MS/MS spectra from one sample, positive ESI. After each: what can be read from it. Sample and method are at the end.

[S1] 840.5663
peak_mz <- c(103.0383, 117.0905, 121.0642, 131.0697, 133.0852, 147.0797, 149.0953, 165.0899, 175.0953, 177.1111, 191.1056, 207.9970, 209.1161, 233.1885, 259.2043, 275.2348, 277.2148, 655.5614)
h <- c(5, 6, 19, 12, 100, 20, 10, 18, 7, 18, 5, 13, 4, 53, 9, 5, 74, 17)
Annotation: Ion C42H82NO15+, likely [M+NH4]+ of C42H78O15; structure open. Retention 12.8 min.
Peaks:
103.0383: C4H7O3+
117.0905: C6H13O2+
121.0642: C8H9O+
131.0697: C6H11O3+
133.0852: C6H13O3+
147.0797: C10H11O+
149.0953: C10H13O+
165.0899: C10H13O2+
175.0953: C8H15O4+
177.1111: C8H17O4+
191.1056: C12H15O2+
209.1161: C12H17O3+
233.1885: C16H25O+
259.2043: C18H27O+
275.2348: C19H31O+
277.2148: C18H29O2+
Possible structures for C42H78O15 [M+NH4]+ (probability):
Triton X-100.14, CC(C)(C)CC(C)(C)c1ccc(OCCOCCOCCOCCOCCOCCOCCOCCOCCOCCOCCOCCOCCOCCO)cc1 45%
CCCCCCCCc1ccc(OCCOCCOCCOCCOCCOCCOCCOCCOCCOCCOCCOCCOCCOCCO)cc1 15%
other 40%

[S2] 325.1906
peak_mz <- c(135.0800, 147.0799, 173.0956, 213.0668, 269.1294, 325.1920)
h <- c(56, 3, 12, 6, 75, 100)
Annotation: Neutral losses: C4H8 to 269.1294. Fragments with one fitting formula: 135.0800 C9H11O+. Candidate ion formulas, none certain: C18H30O3P+ (94% of fragment height); C19H30ClO2+ (94% of fragment height). Retention 12.9 min.

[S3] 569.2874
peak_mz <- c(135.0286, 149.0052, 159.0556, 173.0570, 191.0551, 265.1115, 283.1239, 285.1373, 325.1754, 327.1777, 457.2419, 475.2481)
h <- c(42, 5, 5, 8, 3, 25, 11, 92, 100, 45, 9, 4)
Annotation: Tentative composition C36H41O6+. This scan alone may not settle the call. Some main peaks are unassigned, so the spectrum may be mixed. Retention 12.9 min.

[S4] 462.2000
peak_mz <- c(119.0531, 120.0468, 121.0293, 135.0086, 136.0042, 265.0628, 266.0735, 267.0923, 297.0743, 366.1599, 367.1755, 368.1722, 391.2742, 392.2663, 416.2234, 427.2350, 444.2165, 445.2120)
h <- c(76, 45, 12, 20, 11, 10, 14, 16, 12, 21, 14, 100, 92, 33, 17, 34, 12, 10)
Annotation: Tentative composition C26H28N3O5+. Some main peaks are unassigned, so the spectrum may be mixed. Retention 12.9 min.

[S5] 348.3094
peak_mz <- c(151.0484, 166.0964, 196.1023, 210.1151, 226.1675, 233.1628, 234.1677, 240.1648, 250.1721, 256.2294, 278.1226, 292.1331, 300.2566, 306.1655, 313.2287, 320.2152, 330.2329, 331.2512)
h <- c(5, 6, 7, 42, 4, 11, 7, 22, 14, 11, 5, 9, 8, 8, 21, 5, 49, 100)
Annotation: The ion is C19H42NO4+. This scan alone may not settle the call. Some main peaks are unassigned, so the spectrum may be mixed. Retention 13.0 min.

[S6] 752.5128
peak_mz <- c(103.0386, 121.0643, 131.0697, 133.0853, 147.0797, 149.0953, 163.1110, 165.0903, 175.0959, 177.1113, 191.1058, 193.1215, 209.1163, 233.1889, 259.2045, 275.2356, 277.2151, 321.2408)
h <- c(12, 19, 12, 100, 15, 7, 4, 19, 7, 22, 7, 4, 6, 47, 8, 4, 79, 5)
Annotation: Tentatively CC(C)(C)CC(C)(C)c1ccc(OCCOCCOCCOCCOCCOCCOCCOCCOCCOCCOCCOCCO)cc1 or a related isomer (C38H70O13, [M+NH4]+). Retention 13.0 min.
Peaks:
103.0386: C4H7O3+
121.0643: C8H9O+
131.0697: C6H11O3+
133.0853: C6H13O3+
147.0797: C10H11O+
149.0953: C10H13O+
163.1110: C11H15O+
165.0903: C10H13O2+
175.0959: C8H15O4+
177.1113: C8H17O4+
191.1058: C12H15O2+
193.1215: C12H17O2+
209.1163: C12H17O3+
233.1889: C16H25O+
259.2045: C18H27O+
275.2356: C19H31O+
277.2151: C18H29O2+
321.2408: C20H33O3+
Possible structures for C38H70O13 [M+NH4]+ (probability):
CC(C)(C)CC(C)(C)c1ccc(OCCOCCOCCOCCOCCOCCOCCOCCOCCOCCOCCOCCO)cc1 42%
CCCCCCCCc1ccc(OCCOCCOCCOCCOCCOCCOCCOCCOCCOCCOCCOCCO)cc1 17%
other 41%

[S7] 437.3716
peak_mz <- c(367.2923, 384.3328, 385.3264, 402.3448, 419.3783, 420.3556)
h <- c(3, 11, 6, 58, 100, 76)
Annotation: Tentative composition C26H49N2O3+. This scan alone may not settle the call. Some main peaks are unassigned, so the spectrum may be mixed. Retention 13.1 min.

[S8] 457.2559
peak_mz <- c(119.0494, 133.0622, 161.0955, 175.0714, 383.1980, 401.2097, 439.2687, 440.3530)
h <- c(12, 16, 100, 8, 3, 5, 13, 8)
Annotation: Tentative composition C27H37O6+. Retention 13.1 min.
Peaks:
119.0494: C8H7O+
161.0955: C11H13O+

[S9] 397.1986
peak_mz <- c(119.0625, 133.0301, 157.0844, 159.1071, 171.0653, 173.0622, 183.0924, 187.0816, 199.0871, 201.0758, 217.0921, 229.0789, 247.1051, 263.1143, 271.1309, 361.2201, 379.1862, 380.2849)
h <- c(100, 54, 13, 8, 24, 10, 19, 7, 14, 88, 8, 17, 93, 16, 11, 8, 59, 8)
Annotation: Tentative composition C24H29O5+. This scan alone may not settle the call. Some main peaks are unassigned, so the spectrum may be mixed. Retention 13.2 min.

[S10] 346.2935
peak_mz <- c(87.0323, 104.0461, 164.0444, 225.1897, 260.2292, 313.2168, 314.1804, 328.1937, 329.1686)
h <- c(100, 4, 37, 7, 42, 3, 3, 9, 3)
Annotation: The ion is C19H40NO4+. This scan alone may not settle the call. Retention 13.2 min.

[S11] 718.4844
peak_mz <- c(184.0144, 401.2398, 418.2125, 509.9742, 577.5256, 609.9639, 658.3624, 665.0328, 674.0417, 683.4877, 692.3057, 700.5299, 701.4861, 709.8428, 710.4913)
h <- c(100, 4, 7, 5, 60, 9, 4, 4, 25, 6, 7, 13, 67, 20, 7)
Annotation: Tentative composition C41H68NO9+. Retention 13.3 min.

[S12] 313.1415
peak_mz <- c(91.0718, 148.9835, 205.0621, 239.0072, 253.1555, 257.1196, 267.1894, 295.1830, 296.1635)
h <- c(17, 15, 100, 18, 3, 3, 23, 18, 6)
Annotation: The ion is C19H21O4+. This scan alone may not settle the call. Some main peaks are unassigned, so the spectrum may be mixed. Retention 13.4 min.

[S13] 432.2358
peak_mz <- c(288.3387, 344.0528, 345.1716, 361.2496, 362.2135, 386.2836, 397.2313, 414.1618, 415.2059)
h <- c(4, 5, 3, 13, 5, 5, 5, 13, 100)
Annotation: Tentative composition C24H34NO6+. This scan alone may not settle the call. Retention 13.6 min.

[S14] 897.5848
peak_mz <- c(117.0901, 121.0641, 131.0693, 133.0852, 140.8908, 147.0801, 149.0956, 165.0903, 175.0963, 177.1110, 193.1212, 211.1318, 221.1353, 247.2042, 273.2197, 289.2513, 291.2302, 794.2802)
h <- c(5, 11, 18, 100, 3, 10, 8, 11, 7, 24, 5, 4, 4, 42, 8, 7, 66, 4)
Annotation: Fragments with one fitting formula: 149.0956 C10H13O+, 133.0852 C6H13O3+, 121.0641 C8H9O+. Retention 13.6 min.

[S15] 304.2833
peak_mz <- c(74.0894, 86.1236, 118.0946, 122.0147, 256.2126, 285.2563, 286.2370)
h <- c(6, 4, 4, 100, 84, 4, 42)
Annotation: The ion is C17H38NO3+. This scan alone may not settle the call. Retention 13.7 min.

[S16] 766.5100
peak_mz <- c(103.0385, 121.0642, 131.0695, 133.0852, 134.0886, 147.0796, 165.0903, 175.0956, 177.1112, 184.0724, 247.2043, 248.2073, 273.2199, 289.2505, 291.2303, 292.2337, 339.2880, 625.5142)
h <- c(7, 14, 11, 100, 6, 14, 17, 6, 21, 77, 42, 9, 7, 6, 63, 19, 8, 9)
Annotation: Fragments with one fitting formula: 133.0852 C6H13O3+, 131.0695 C6H11O3+, 121.0642 C8H9O+, 103.0385 C4H7O3+. Retention 14.0 min.

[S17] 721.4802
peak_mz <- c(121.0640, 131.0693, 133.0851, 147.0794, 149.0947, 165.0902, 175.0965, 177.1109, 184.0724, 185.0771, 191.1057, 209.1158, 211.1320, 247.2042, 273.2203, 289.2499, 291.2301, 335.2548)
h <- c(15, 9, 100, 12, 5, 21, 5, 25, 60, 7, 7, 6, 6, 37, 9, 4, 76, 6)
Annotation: Fragments with one fitting formula: 133.0851 C6H13O3+, 121.0640 C8H9O+. Retention 14.1 min.

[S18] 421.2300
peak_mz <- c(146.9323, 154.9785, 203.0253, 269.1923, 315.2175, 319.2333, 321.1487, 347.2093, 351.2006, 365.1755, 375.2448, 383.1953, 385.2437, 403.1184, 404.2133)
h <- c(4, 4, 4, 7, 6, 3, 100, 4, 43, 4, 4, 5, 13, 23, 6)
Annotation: Tentative composition C18H39NaO7P+. Retention 14.1 min.

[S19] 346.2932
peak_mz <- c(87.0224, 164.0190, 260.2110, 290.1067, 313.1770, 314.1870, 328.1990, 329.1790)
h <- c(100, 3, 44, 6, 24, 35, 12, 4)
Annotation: Tentative composition C19H40NO4+. Retention 14.3 min.

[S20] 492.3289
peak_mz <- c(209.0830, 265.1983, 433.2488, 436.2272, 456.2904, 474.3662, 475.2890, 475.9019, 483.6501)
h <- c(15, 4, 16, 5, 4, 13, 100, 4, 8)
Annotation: The ion is C28H46NO6+. This scan alone may not settle the call. Retention 14.3 min.

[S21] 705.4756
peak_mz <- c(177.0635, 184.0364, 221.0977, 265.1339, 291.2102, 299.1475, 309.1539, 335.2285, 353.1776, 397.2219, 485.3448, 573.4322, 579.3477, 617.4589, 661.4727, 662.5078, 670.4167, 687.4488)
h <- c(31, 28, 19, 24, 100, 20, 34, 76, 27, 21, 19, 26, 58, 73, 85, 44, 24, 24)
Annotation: Tentative composition C37H69O12+. This scan alone may not settle the call. Some main peaks are unassigned, so the spectrum may be mixed. Retention 14.4 min.

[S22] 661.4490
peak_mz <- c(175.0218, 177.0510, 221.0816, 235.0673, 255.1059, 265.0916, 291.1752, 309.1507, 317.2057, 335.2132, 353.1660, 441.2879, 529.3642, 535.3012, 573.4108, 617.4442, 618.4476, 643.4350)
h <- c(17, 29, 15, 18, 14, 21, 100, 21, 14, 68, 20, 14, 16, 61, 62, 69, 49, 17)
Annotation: Tentative composition C35H65O11+. This scan alone may not settle the call. Some main peaks are unassigned, so the spectrum may be mixed. Retention 14.5 min.

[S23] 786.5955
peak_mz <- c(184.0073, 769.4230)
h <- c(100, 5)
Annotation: Tentative composition C44H85NO8P+. Retention 14.5 min.

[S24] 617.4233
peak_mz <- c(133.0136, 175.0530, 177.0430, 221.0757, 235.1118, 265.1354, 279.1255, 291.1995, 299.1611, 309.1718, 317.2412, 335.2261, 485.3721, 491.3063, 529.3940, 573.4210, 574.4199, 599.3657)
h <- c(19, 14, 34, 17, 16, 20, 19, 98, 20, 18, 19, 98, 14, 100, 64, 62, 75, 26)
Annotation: The ion is C33H61O10+. This scan alone may not settle the call. Some main peaks are unassigned, so the spectrum may be mixed. Retention 14.6 min.

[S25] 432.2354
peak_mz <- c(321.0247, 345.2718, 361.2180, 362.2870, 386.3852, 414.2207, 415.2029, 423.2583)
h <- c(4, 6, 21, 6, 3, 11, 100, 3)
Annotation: Tentative composition C24H34NO6+. This scan alone may not settle the call. Retention 14.6 min.

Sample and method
Species: Homo sapiens
MS platform: LTQ Orbitrap Velos
Preparation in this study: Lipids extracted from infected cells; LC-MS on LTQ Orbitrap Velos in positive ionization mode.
Time: 36 h post-infection
Treatment: icSARS-CoV delta ORF6 mutant infection
Strain: 2B4
Material: cells
Dose: MOI 5
Method: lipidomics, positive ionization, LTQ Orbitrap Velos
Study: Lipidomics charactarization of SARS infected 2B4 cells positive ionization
Tags: proteomics
